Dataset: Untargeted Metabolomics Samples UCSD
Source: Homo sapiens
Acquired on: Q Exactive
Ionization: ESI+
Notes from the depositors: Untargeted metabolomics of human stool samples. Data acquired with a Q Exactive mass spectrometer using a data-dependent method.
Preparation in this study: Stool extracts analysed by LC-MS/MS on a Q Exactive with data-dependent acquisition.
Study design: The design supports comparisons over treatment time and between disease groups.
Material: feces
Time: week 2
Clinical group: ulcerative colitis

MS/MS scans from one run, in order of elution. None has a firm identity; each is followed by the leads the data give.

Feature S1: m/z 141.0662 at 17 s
81.0449 21 C4H5N2+
95.0604 11 C5H7N2+
123.0555 100 C6H7N2O+
124.0589 7
141.0662 19 precursor
Annotation: Tentatively imidazole propionate, O=C(O)CCc1c[nH]cn1 (C6H8N2O2, [M+H]+). Confidence 0.53.
Candidates for C6H8N2O2 [M+H]+, with the chance of each: imidazole propionate, O=C(O)CCc1c[nH]cn1: 53%; 2-(1,2-dihydropyrazin-2-yl)acetic acid, O=C(O)CC1C=NC=CN1: 5%; none of these: 42%

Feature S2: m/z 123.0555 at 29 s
64.9276 11
70.0129 11
79.0181 30 C5H3O+
81.0449 54 C4H5N2+
95.0493 9
95.0604 30 C5H7N2+
96.0445 13 C5H6NO+
100.0244 12
105.0370 18
123.0555 100 precursor
Annotation: Likely formula C6H6N2O ([M+H]+, ion C6H7N2O+). Confidence 0.80.
Candidates, with the chance of each: 2-Acetylpyrazine, CC(=O)c1cnccn1 as [M+H]+: 38%; imidazole propionate, O=C(O)CCc1c[nH]cn1 as [M+H-H2O]+: 7%; none of these: 55%

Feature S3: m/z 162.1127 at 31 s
60.0449 11 C2H6NO+
60.0812 19 C3H10N+
84.0809 10 C5H10N+
84.9598 22
85.0285 8 C4H5O2+
103.0391 29 C4H7O3+
120.0810 31
121.0843 8
139.9825 13
162.1126 100 precursor
Annotation: Tentative composition C7H16NO3+. Confidence 0.90.

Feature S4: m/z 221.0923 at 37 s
90.0550 7 C3H8NO2+
130.0655 16 C9H8N+
132.0447 6 C8H6NO+
157.0762 7 C10H9N2+
158.0602 31 C10H8NO+
159.0635 4
175.0869 100 C10H11N2O+
176.0902 11
204.0659 3
221.0922 23 precursor
Annotation: Tentatively Oxindolylalanine, NC(CC1C(=O)Nc2ccccc21)C(=O)O (C11H12N2O3, [M+H]+). Likely class: Indoles and derivatives. Confidence 0.64.
Candidates for C11H12N2O3 [M+H]+, with the chance of each: Oxindolylalanine, NC(CC1C(=O)Nc2ccccc21)C(=O)O: 64%; O=C(O)C1CC2c3ccccc3NOC2N1: 4%; 2-(3-amino-2-oxo-3,4-dihydro-1H-quinolin-4-yl)acetic acid, NC1C(=O)Nc2ccccc2C1CC(=O)O: 4%; O=C(O)C1CC2(O)c3ccccc3NC2N1: 3%; none of these: 25%

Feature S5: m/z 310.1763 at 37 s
70.0655 90 C4H8N+
98.0602 23 C5H8NO+
116.0708 22 C5H10NO2+
126.0552 23 C6H8NO2+
136.0760 7 C8H10NO+
165.0549 6 C9H9O3+
195.1133 14 C10H15N2O2+
213.1237 100 C10H17N2O3+
214.1273 11
310.1763 35 precursor
Annotation: Likely Pro-Pro-Pro, O=C(O)C1CCCN1C(=O)C1CCCN1C(=O)C1CCCN1 or a close isomer (C15H23N3O4, [M+H]+). Likely class: Polypeptides. Confidence 0.78.
Candidates for C15H23N3O4 [M+H]+, with the chance of each: Pro-Pro-Pro, O=C(O)C1CCCN1C(=O)C1CCCN1C(=O)C1CCCN1: 78%; none of these: 22%

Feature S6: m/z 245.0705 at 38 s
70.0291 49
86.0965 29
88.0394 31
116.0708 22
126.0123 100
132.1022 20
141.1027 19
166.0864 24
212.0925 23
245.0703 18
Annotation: Tentative formulas, best first: C8H13N4O3S+ (score 0.39, explains 65%). Small ions: 141.1027 C7H13N2O+, 116.0708 C5H10NO2+, 88.0394 C3H6NO2+, 86.0965 C5H12N+, 70.0291 C3H4NO+. Commonly read as 86.0965 (leucine or isoleucine immonium), though other structures fit.

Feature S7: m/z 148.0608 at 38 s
84.0445 100 C4H6NO+
84.0809 12
85.0479 6
102.0551 32 C4H8NO2+
103.0543 7
105.9540 6
123.9646 24
130.0502 37 C5H8NO3+
130.9668 8
148.0607 7 precursor
Annotation: Likely glutamic acid, NC(CCC(=O)O)C(=O)O (C5H9NO4, [M+H]+). This scan alone may not settle the call. Confidence 0.74.
Candidates for C5H9NO4 [M+H]+, with the chance of each: glutamic acid, NC(CCC(=O)O)C(=O)O: 74%; none of these: 26%

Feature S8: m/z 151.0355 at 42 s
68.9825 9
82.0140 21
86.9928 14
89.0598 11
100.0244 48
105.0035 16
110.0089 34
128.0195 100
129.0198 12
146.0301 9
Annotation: Likely magnesium adduct ion: MgC5H7N2O2+. Confidence 0.79.

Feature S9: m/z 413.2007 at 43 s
70.0654 6 C4H8N+
91.8909 4
252.1321 5 C10H19N3NaO3+
255.1311 4
283.7276 3
304.9596 3
326.1683 6 C13H25N3NaO5+
383.1896 11 C15H28N4NaO6+
395.1896 3 C16H28N4NaO6+
413.2006 100 precursor
Annotation: Tentative composition C16H30N4NaO7+. Confidence 0.86.

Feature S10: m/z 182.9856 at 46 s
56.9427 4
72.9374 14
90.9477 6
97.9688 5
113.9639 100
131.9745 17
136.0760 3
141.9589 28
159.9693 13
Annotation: Reads as inorganic or metal-containing ion. Confidence 0.80.

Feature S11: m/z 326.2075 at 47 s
70.0654 100 C4H8N+
86.0965 24 C5H12N+
98.0601 7 C5H8NO+
116.0708 20 C5H10NO2+
183.1496 36 C10H19N2O+
184.1531 6
211.1445 33 C11H19N2O2+
213.1237 91 C10H17N2O3+
214.1274 9
326.2068 13 precursor
Annotation: [M+H]+ of C16H27N3O4; a weak lead is Ile-Pro-Pro, CCC(C)C(N)C(=O)N1CCCC1C(=O)N1CCCC1C(=O)O or something close to it. Likely class: Polypeptides. Confidence 0.56.
Candidates for C16H27N3O4 [M+H]+, with the chance of each: Ile-Pro-Pro, CCC(C)C(N)C(=O)N1CCCC1C(=O)N1CCCC1C(=O)O: 56%; Leu-Pro-Pro, CC(C)CC(N)C(=O)N1CCCC1C(=O)N1CCCC1C(=O)O: 13%; none of these: 31%

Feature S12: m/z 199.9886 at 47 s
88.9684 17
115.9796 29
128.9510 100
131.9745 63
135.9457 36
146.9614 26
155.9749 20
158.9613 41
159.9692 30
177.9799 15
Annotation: Reads as inorganic or metal-containing ion. Confidence 0.80.

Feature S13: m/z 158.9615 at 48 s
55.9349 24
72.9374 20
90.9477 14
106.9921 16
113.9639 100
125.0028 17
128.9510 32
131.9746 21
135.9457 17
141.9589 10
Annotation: Reads as inorganic or metal-containing ion. Confidence 0.80.

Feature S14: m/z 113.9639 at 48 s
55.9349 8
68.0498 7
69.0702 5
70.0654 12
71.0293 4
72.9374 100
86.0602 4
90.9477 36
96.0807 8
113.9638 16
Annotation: Likely iron adduct ion: FeC2H4NO+. Confidence 0.97.

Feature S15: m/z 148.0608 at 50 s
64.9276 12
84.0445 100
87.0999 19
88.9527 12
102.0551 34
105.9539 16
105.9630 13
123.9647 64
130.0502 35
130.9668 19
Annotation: Likely glutamic acid, NC(CCC(=O)O)C(=O)O (C5H9NO4, [M+H]+).

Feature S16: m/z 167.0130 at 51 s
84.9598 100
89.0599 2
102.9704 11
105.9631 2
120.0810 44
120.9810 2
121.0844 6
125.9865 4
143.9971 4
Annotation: Likely calcium adduct ion: CaC5H7N2O2+. Confidence 0.86.

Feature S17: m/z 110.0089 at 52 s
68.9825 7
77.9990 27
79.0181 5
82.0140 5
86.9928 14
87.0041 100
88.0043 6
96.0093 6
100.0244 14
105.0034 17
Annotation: Likely magnesium adduct ion: MgC3H4NO2+. Confidence 0.94.

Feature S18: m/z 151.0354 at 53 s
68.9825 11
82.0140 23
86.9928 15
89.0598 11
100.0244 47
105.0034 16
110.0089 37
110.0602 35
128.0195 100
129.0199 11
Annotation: Likely magnesium adduct ion: MgC5H7N2O2+. This scan alone may not settle the call. Confidence 0.77.

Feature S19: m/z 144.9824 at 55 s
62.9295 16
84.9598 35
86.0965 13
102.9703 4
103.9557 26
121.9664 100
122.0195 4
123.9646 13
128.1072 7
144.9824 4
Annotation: Reads as inorganic or metal-containing ion. Confidence 0.80.

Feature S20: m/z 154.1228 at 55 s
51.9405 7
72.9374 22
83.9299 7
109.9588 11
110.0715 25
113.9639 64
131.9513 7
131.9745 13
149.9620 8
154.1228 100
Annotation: Reads as inorganic or metal-containing ion. Confidence 0.80.

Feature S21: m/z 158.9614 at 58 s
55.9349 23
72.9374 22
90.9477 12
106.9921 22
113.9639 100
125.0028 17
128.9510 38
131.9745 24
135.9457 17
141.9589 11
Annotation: Reads as inorganic or metal-containing ion. Confidence 0.80.

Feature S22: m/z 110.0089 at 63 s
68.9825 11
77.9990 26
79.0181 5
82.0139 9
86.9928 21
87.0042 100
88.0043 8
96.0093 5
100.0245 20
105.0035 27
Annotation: Likely magnesium adduct ion: MgC3H4NO2+. Confidence 0.94.

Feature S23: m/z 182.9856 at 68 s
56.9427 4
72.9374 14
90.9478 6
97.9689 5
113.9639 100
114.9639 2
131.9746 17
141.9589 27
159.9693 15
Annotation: Reads as inorganic or metal-containing ion. Confidence 0.80.

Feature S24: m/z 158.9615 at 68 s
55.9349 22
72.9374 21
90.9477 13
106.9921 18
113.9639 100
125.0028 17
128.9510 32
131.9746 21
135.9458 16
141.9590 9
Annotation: Reads as inorganic or metal-containing ion. Confidence 0.80.

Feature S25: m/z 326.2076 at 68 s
70.0655 100 C4H8N+
86.0965 19 C5H12N+
89.0598 5
116.0708 21 C5H10NO2+
126.0555 6 C6H8NO2+
183.1496 32 C10H19N2O+
211.1447 36 C11H19N2O2+
213.1237 88 C10H17N2O3+
214.1276 7
326.2077 12 precursor
Annotation: [M+H]+ of C16H27N3O4; a weak lead is Ile-Pro-Pro, CCC(C)C(N)C(=O)N1CCCC1C(=O)N1CCCC1C(=O)O or something close to it. Likely class: Polypeptides. Confidence 0.56.
Candidates for C16H27N3O4 [M+H]+, with the chance of each: Ile-Pro-Pro, CCC(C)C(N)C(=O)N1CCCC1C(=O)N1CCCC1C(=O)O: 56%; Leu-Pro-Pro, CC(C)CC(N)C(=O)N1CCCC1C(=O)N1CCCC1C(=O)O: 13%; none of these: 31%

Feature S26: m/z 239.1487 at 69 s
66.0138 7
73.0287 21 C3H5O2+
84.9599 22
89.0598 100 C4H9O2+
133.0862 37 C6H13O3+
172.0072 7
195.1233 16 C8H19O5+
198.1772 8
216.9507 22
239.1504 8 precursor
Annotation: Tentatively pentaethylene glycol, OCCOCCOCCOCCOCCO (C10H22O6, [M+H]+). Likely class: Organooxygen compounds. Confidence 0.70.
Candidates for C10H22O6 [M+H]+, with the chance of each: pentaethylene glycol, OCCOCCOCCOCCOCCO: 70%; none of these: 30%

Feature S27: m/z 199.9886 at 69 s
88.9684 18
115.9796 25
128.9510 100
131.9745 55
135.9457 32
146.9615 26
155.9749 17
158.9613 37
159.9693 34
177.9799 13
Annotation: Reads as inorganic or metal-containing ion. Confidence 0.80.

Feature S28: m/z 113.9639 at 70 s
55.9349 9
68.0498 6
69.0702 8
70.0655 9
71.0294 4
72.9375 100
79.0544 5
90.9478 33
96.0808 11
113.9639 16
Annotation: Likely iron adduct ion: FeC2H4NO+. Confidence 0.97.

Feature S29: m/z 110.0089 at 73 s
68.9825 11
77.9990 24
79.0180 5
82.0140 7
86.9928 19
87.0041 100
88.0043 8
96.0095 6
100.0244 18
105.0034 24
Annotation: Likely magnesium adduct ion: MgC3H4NO2+. Confidence 0.94.

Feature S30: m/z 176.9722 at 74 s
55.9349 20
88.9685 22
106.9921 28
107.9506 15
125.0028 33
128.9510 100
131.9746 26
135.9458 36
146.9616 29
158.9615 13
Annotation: Reads as inorganic or metal-containing ion. Confidence 0.80.
